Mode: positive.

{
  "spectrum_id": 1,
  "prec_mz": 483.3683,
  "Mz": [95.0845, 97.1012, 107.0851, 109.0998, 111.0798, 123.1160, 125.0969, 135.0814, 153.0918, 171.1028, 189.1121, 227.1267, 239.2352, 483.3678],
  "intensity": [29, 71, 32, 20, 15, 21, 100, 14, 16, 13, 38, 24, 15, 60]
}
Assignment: Ion formula probably C28H51O6+. May be an in-source fragment. Retention time: 7.7 min.

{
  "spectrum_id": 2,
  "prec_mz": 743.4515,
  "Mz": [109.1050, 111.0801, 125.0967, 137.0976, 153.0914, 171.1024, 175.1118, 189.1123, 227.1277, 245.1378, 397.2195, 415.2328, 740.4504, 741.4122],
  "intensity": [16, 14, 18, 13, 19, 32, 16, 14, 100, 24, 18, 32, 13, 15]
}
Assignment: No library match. No confident formula. By mass alone: 171.1024 C9H15O3+, 125.0967 C8H13O+. Retention time: 5.9 min.

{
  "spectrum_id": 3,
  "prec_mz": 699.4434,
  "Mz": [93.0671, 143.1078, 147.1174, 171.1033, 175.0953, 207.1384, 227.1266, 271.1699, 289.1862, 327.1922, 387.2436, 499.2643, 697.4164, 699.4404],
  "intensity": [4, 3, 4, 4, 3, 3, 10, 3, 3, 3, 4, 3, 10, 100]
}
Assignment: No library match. No confident formula. By mass alone: 147.1174 C11H15+. Retention time: 5.9 min.

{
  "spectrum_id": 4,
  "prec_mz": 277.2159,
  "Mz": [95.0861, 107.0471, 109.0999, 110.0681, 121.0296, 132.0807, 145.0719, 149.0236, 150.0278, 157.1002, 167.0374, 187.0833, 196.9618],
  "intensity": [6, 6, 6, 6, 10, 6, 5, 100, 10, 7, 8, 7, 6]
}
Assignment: Ion formula probably C18H29O2+. The call may need more than this one scan. Some main peaks are unassigned, so the spectrum may be mixed. Retention time: 6.2 min.

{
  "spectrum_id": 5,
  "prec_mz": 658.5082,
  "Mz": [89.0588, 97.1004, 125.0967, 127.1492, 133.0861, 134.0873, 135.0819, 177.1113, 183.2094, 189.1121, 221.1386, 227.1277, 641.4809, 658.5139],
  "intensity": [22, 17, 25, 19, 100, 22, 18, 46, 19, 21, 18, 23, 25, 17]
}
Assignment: C33H72NO11+; most likely C33H68O11 as [M+NH4]+. No structure assigned. Likely class: Organooxygen compounds. Retention time: 6.6 min.
Candidates for C33H68O11 [M+NH4]+, with the chance of each: C13-Alcohol-10-ethoxylate, CCCCCCCCCCCCCOCCOCCOCCOCCOCCOCCOCCOCCOCCOCCO 22%; other 78%

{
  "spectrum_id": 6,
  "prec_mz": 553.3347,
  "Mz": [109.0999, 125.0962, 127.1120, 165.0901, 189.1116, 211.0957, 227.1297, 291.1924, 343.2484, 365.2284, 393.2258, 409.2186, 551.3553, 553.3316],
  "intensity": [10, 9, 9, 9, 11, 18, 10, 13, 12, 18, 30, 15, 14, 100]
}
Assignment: Ion formula probably C28H50NaO9+. Retention time: 6.3 min.

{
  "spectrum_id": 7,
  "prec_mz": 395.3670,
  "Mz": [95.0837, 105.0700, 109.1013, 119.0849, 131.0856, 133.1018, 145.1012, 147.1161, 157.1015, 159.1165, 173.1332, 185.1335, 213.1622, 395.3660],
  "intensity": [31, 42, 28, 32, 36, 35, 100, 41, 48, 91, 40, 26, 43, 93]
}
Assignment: Ion formula probably C29H47+. Likely class: Steroids and steroid derivatives. Retention time: 7.0 min.
Candidates, with the chance of each: Ikshusterol, CCC(CCC(C)C1CCC2C3C(O)C=C4CC(O)CCC4(C)C3CCC12C)C(C)C as [M+H-2H2O]+ 19%; Stigmast-4-ene-3,6-diol, CCC(CCC(C)C1CCC2C3CC(O)C4=CC(O)CCC4(C)C3CCC12C)C(C)C as [M+H-2H2O]+ 4%; CCC(CCC(C)C1CCC2C3C=CC4=CC=CCC4(C)C3CCC12C)C(C)C as [M+H]+ 4%; other 73%

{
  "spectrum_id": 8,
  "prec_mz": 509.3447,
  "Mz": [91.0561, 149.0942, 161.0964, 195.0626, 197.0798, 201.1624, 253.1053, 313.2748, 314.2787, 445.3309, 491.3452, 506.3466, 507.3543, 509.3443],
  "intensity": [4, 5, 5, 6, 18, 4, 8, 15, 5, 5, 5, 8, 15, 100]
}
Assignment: Ion formula probably C29H49O7+. A better scan would help confirm this. Retention time: 7.5 min.

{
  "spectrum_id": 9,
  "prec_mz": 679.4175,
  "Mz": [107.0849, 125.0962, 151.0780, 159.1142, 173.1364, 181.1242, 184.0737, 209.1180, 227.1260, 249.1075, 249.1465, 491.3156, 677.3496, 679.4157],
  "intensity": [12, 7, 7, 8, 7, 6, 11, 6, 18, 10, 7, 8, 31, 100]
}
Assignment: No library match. No confident formula. By mass alone: 107.0849 C8H11+. Retention time: 5.7 min.

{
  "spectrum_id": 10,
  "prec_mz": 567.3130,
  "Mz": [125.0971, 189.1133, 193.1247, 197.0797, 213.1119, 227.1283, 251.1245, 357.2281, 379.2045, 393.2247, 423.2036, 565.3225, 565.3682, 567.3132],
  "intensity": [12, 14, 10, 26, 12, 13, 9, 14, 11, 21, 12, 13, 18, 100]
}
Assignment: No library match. No confident formula. By mass alone: 125.0971 C8H13O+. Retention time: 6.1 min.

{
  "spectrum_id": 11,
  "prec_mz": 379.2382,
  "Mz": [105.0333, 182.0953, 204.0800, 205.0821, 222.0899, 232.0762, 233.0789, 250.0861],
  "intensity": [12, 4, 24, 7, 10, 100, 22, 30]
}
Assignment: [M+NH4]+ of C24H27NO2; best candidate, uncertain: Octocrylene, CCCCC(CC)COC(=O)C(C#N)=C(c1ccccc1)c1ccccc1. Some main peaks are unassigned, so the spectrum may be mixed. Retention time: 7.2 min.

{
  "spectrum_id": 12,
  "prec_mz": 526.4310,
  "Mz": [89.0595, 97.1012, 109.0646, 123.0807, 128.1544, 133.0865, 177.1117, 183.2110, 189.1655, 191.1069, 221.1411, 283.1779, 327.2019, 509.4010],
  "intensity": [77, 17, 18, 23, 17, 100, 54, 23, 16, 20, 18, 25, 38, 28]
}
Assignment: Ion formula probably C27H60NO8+. Retention time: 6.7 min.

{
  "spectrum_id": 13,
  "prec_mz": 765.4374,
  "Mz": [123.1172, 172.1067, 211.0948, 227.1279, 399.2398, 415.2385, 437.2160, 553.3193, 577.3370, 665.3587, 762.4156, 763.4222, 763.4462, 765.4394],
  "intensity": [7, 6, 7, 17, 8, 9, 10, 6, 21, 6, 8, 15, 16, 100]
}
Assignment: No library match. No confident formula. By mass alone: 123.1172 C9H15+. Retention time: 5.8 min.

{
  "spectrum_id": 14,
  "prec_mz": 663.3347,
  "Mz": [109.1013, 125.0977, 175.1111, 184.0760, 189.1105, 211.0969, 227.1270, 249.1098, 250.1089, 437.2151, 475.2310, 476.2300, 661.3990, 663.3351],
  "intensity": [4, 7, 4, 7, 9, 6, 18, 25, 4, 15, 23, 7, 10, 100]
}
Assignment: Ion formula probably C33H52NaO12+. This ion alone may not settle the call. Retention time: 5.6 min.

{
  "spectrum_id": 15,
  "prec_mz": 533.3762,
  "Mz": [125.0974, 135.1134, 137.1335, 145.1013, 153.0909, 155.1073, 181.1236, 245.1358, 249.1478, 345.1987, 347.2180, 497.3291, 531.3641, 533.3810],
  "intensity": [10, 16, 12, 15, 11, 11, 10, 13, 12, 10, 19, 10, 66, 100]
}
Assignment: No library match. No confident formula. By mass alone: 155.1073 C9H15O2+, 145.1013 C11H13+, 137.1335 C10H17+. Retention time: 5.7 min.

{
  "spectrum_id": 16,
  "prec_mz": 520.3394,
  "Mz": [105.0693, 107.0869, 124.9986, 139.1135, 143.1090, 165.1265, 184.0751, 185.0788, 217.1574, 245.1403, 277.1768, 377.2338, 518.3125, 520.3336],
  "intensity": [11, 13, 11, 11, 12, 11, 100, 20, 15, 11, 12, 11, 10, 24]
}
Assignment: Ion formula probably C26H51NO7P+. Likely class: Glycerophospholipids. Retention time: 5.9 min.

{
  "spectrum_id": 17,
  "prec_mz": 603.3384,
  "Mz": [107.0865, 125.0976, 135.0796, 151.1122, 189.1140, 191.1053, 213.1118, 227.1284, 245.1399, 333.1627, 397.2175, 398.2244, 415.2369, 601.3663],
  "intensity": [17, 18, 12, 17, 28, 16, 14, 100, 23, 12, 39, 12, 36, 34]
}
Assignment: Ion formula probably C30H51O12+. A better scan would help confirm this. Retention time: 5.7 min.

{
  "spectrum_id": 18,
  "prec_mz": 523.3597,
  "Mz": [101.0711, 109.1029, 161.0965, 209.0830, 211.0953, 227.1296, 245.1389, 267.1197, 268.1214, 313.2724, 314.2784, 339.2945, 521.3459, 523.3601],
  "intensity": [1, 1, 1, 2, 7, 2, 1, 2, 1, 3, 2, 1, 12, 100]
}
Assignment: Composition C28H52NaO7+; not identified further. A better scan would help confirm this. Retention time: 7.7 min.

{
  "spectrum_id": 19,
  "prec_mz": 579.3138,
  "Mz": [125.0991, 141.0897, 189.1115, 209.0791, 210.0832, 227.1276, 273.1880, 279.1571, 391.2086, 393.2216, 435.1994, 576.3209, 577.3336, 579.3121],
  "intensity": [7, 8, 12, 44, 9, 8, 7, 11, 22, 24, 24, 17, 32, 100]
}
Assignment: Ion formula probably C29H48NaO10+. Retention time: 6.2 min.

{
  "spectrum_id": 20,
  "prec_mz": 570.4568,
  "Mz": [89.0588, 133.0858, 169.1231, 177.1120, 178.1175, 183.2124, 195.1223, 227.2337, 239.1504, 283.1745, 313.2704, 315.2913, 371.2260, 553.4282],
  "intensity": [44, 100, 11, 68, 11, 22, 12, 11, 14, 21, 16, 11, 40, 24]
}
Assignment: Ion formula probably C29H64NO9+. Likely class: Organooxygen compounds. Retention time: 6.8 min.
Candidates for C29H60O9 [M+NH4]+, with the chance of each: CCCCCCCCCCCCCOCCOCCOCCOCCOCCOCCOCCOCCO 19%; other 81%

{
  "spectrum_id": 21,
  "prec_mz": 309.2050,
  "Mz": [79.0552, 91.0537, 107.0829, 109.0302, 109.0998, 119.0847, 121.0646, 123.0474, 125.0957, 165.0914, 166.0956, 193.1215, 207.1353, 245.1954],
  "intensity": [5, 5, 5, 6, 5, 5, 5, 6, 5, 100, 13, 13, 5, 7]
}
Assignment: Ion formula probably C18H29O4+. Retention time: 5.8 min.

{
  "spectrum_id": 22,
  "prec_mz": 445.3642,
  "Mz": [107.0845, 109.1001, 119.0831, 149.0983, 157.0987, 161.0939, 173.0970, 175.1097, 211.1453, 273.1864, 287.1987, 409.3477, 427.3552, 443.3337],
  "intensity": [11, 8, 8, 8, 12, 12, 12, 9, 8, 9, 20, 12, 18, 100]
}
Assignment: Ion formula probably C29H49O3+. A better scan would help confirm this. Some main peaks are unassigned, so the spectrum may be mixed. Retention time: 6.5 min.

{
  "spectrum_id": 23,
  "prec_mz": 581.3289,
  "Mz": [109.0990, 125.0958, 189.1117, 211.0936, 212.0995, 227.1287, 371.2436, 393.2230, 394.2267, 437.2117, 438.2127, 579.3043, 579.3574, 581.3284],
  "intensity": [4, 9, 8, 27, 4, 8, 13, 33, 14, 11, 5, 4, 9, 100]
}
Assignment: Ion formula probably C29H50NaO10+. Retention time: 6.3 min.

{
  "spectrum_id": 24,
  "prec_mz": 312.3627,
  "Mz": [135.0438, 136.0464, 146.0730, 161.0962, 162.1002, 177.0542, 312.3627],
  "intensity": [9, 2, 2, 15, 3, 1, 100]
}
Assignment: Ion formula probably C21H46N+. A better scan would help confirm this. Retention time: 7.1 min.

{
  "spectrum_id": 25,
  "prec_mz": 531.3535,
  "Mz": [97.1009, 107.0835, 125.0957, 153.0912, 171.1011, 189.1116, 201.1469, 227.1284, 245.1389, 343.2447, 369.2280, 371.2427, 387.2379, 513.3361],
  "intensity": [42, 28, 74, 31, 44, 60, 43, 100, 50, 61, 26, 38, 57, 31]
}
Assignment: Ion formula probably C28H51O9+. Retention time: 6.3 min.

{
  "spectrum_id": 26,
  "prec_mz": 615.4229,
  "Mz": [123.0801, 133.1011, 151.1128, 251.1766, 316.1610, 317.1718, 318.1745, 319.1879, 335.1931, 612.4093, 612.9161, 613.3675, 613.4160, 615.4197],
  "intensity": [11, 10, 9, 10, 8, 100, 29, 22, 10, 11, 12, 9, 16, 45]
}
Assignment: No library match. No confident formula. By mass alone: 151.1128 C10H15O+, 133.1011 C10H13+. Retention time: 7.4 min.

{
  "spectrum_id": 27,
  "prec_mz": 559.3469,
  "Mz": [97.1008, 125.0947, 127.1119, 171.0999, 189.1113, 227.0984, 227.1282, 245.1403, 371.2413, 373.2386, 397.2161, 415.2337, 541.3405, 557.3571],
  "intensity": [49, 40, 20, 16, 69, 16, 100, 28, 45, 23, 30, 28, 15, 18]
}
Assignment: Ion formula probably C29H51O10+. Retention time: 6.3 min.

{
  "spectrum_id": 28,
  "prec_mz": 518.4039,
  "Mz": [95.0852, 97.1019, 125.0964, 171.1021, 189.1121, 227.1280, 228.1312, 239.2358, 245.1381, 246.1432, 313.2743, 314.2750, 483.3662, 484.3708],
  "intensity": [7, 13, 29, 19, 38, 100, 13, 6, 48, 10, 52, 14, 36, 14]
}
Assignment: Ion formula probably C28H56NO7+. Retention time: 7.7 min.

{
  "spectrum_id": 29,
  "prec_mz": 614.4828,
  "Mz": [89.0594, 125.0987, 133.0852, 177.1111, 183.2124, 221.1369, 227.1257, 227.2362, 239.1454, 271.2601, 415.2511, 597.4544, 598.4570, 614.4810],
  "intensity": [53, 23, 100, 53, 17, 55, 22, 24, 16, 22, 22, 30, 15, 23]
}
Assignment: Composition C31H68NO10+; not identified further. A better scan would help confirm this. Retention time: 6.7 min.

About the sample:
Sample origin: Homo sapiens
Acquired on: maXis
Clinical group: transplant recipients, chronic illness
Time: lab visit
Side: Right
Material: face skin swab
Treatment: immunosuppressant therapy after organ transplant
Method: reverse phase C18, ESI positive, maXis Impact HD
Extract: methanol 100%
Study: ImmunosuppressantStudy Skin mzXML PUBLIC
